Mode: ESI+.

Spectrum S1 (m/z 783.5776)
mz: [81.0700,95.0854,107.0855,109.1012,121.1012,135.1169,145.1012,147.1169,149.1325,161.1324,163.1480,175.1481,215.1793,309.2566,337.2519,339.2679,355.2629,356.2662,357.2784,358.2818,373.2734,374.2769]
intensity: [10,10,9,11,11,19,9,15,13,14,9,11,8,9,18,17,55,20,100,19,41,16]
annotation: ["C6H9+","C7H11+","C8H11+","C8H13+","C9H13+","C10H15+","C11H13+","C11H15+","C11H17+","C12H17+","C12H19+","C13H19+","C16H23+","C23H33+","C24H33O+","C24H35O+","C24H35O2+",null,"C24H37O2+",null,"C24H37O3+",null]
-> Best ion formula, uncertain: C48H79O8+. Confidence 0.58. Retention 286 s.
Possible structures for C48H78O8 [M+H]+ (probability): CC(CCC(=O)O)C1CCC2C3C(O)CC4CC(OC(=O)CCC(C)C5CCC6C7C(O)CC8CC(O)CCC8(C)C7CC(O)C56C)CCC4(C)C3CCC12C, p=0.08; CC(CCC(=O)OC1CCC2(C)C(C1)CC(O)C1C2CC(O)C2(C)C(C(C)CCC(=O)O)CCC12)C1CCC2C3CCC4CC(O)CCC4(C)C3CC(O)C12C, p=0.03; other, p=0.89

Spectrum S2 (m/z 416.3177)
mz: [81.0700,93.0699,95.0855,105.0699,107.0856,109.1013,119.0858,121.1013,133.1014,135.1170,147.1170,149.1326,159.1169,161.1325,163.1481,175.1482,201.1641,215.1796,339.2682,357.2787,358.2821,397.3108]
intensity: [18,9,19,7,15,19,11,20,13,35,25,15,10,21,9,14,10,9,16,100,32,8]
annotation: ["C6H9+","C7H9+","C7H11+","C8H9+","C8H11+","C8H13+","C9H11+","C9H13+","C10H13+","C10H15+","C11H15+","C11H17+","C12H15+","C12H17+","C12H19+","C13H19+","C15H21+","C16H23+","C24H35O+ loss of C2H7NO2","C24H37O2+ loss of C2H5NO",null,null]
-> Best ion formula, uncertain: C26H42NO3+. Likely class: Steroids and steroid derivatives. This scan alone may not settle the call. Confidence 0.86. Retention 286 s.

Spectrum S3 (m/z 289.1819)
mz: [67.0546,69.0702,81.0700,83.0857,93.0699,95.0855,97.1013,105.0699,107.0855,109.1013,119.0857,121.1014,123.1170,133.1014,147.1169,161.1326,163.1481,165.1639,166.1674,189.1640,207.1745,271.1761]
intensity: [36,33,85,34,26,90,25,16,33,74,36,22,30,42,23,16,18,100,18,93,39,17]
annotation: ["C5H7+","C5H9+","C6H9+","C6H11+","C7H9+","C7H11+","C7H13+","C8H9+","C8H11+","C8H13+","C9H11+","C9H13+","C9H15+","C10H13+","C11H15+","C12H17+","C12H19+","C12H21+",null,"C14H21+","C14H23O+ loss of C4H2O2",null]
-> Likely formula C18H24O3 ([M+H]+, ion C18H25O3+). This scan alone may not settle the call. Confidence 0.74. Retention 286 s.

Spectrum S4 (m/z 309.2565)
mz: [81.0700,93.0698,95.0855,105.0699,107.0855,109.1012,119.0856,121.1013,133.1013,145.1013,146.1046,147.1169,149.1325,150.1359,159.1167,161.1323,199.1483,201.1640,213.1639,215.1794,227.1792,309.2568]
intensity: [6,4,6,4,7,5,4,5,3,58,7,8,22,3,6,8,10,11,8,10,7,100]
annotation: ["C6H9+","C7H9+","C7H11+","C8H9+","C8H11+","C8H13+","C9H11+","C9H13+","C10H13+","C11H13+",null,"C11H15+","C11H17+",null,"C12H15+","C12H17+","C15H19+","C15H21+","C16H21+ loss of C7H12","C16H23+ loss of C7H10","C17H23+ loss of C6H10","C23H33+ (precursor)"]
-> Best ion formula, uncertain: C23H33+. May be an in-source fragment. Confidence 0.88. Retention 288 s.

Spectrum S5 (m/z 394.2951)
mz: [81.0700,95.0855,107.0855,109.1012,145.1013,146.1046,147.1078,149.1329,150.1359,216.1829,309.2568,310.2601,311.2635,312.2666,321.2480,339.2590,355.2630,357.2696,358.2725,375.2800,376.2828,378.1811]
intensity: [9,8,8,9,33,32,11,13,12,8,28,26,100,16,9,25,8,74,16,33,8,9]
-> The ion is C23H40NO4+. This scan alone may not settle the call. Retention 289 s.

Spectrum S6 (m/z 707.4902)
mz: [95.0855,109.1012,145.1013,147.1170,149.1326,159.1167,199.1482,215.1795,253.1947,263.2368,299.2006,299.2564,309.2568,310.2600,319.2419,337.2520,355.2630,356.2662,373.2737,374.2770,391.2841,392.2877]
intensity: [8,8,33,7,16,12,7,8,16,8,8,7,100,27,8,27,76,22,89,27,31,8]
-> Small ions: 159.1167 C12H15+, 149.1326 C11H17+, 147.1170 C11H15+, 145.1013 C11H13+, 109.1012 C8H13+, 95.0855 C7H11+. Retention 289 s.

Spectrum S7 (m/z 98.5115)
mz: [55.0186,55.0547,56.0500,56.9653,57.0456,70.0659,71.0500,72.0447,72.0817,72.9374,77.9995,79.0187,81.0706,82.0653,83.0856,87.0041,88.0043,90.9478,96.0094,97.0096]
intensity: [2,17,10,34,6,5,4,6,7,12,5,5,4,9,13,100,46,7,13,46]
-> No annotation. Retention 289 s.

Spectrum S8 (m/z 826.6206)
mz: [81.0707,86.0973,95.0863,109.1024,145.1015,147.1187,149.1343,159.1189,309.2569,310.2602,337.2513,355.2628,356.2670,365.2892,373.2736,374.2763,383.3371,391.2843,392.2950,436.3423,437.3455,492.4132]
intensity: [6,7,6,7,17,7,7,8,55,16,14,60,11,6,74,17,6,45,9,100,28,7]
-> Small ions: 145.1015 C11H13+, 95.0863 C7H11+, 86.0973 C5H12N+, 81.0707 C6H9+. Retention 290 s.

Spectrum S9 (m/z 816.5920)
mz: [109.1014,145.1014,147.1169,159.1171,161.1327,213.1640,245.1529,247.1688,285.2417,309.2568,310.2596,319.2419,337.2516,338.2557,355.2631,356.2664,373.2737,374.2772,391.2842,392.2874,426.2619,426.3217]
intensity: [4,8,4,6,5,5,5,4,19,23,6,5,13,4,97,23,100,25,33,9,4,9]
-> Small ions: 159.1171 C12H15+, 145.1014 C11H13+. Retention 291 s.

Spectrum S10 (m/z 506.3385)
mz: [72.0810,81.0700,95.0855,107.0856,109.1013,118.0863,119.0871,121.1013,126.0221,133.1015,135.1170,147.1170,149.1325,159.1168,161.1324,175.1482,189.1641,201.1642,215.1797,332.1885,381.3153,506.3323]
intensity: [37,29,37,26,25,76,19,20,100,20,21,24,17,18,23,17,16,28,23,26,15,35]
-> Small ions: 161.1324 C12H17+, 159.1168 C12H15+, 149.1325 C11H17+, 147.1170 C11H15+, 135.1170 C10H15+, 133.1015 C10H13+, 121.1013 C9H13+, 118.0863 C5H12NO2+, 109.1013 C8H13+, 107.0856 C8H11+, 95.0855 C7H11+, 81.0700 C6H9+, 72.0810 C4H10N+. Retention 292 s.

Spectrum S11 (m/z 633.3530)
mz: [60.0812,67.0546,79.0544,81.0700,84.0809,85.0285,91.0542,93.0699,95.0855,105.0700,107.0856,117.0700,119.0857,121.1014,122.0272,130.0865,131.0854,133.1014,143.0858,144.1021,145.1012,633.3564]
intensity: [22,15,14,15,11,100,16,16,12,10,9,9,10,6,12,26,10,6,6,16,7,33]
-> Small ions: 145.1012 C11H13+, 143.0858 C11H11+, 133.1014 C10H13+, 131.0854 C10H11+, 121.1014 C9H13+, 119.0857 C9H11+, 117.0700 C9H9+, 107.0856 C8H11+, 105.0700 C8H9+, 95.0855 C7H11+, 93.0699 C7H9+, 91.0542 C7H7+, 85.0285 C4H5O2+, 84.0809 C5H10N+, 81.0700 C6H9+, 79.0544 C6H7+, 67.0546 C5H7+, 60.0812 C3H10N+. Retention 293 s.

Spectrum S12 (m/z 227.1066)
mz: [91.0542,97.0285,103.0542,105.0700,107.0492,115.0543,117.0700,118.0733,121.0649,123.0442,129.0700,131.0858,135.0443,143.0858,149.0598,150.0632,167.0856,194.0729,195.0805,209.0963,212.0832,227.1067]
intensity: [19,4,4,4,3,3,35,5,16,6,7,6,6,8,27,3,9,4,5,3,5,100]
annotation: ["C7H7+","C5H5O2+","C8H7+","C8H9+","C7H7O+","C9H7+","C9H9+",null,"C8H9O+","C7H7O2+","C10H9+ loss of C5H6O2","C10H11+ loss of C5H4O2","C8H7O2+ loss of C7H8","C11H11+ loss of C4H4O2","C9H9O2+ loss of C6H6",null,"C13H11+ loss of C2H4O2","C14H10O+•","C14H11O+ loss of CH4O","C15H13O+ loss of H2O","C14H12O2+•","C15H15O2+ (precursor)"]
-> [M+H]+ of C15H14O2; best candidate, uncertain: Pinosylvin methyl ether, COc1cc(O)cc(C=Cc2ccccc2)c1. Likely class: Stilbenes. Confidence 0.65. Retention 294 s.
Possible structures for C15H14O2 [M+H]+ (probability): Pinosylvin methyl ether, COc1cc(O)cc(C=Cc2ccccc2)c1, p=0.65; C=C1C(OC)=CC(=O)C1C=Cc1ccccc1, p=0.04; 5-methoxy-2-[(E)-2-phenylethenyl]phenol, COc1ccc(C=Cc2ccccc2)c(O)c1, p=0.03; other, p=0.28

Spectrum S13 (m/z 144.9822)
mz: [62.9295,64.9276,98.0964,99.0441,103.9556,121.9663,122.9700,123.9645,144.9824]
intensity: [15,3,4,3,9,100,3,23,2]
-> Reads as inorganic or metal-containing ion. Confidence 0.80. Retention 294 s.

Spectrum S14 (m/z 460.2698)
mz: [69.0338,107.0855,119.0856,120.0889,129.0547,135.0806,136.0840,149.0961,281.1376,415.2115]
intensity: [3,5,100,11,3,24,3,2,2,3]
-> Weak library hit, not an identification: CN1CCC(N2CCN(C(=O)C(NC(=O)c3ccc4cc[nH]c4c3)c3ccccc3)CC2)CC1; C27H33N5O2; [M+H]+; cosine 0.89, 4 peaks. Small ions: 119.0856 C9H11+. Retention 295 s.

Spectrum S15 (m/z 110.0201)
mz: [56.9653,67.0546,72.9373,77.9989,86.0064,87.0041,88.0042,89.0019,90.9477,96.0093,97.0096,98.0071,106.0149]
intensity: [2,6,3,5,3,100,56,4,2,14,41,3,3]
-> Probably not a sample metabolite as such: magnesium adduct ion, MgC2H4N3O+. This scan alone may not settle the call. Confidence 0.89. Retention 296 s.

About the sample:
Organism or sample type: Mus musculus
MS platform: Q-Exactive
Preparation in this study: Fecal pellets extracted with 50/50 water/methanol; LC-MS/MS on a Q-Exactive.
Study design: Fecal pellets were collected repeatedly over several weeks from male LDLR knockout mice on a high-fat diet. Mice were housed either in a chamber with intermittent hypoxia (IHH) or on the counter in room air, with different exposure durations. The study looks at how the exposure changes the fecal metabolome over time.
Dose: 6 weeks
Latitude and longitude as deposited: 32.84 N, 117.26 W
Treatment: intermittent hypoxia (IHH)
Extract: 50/50 water/methanol
Cage: 6
Time: collection 3
Genotype: LDLR knockout
Material: feces
Setting: In chamber
Medium: high-fat diet
Title: Mouse Fecal Metabolites
